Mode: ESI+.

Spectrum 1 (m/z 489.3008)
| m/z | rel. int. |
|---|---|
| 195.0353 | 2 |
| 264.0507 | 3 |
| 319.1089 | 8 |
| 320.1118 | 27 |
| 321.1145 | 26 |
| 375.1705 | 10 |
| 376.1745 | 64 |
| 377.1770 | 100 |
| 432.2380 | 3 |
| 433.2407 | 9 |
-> Ion formula probably C29H44O4P+. The selected precursor is its M+2 isotope peak. Eluted at 759 s.

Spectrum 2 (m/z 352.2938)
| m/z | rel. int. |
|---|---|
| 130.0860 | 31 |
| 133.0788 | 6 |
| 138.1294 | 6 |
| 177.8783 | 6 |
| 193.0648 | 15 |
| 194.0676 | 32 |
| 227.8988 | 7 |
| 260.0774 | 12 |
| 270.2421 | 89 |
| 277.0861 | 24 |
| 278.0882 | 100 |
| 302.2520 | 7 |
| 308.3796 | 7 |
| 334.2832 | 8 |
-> Ion formula probably C20H38N3O2+. A better scan would help confirm this. Eluted at 760 s.

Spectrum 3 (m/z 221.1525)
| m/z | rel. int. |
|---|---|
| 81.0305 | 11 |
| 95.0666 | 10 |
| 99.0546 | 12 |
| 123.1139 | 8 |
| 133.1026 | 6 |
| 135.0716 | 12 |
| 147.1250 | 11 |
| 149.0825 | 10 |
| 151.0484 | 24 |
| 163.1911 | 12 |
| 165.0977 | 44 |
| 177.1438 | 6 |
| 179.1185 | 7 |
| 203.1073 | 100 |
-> Composition C14H21O2+; not identified further. A better scan would help confirm this. Some main peaks are unassigned, so the spectrum may be mixed. Eluted at 783 s.

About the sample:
Organism or sample type: Homo sapiens
Mass spectrometer: LTQ Orbitrap Velos
Preparation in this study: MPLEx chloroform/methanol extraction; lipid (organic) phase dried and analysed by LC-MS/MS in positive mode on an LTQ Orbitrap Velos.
Time: 3 hours
Treatment: MERS-CoV delta16 mutant infection
Method: lipidomics, positive mode
Material: Calu-3 2B4 cells
Project: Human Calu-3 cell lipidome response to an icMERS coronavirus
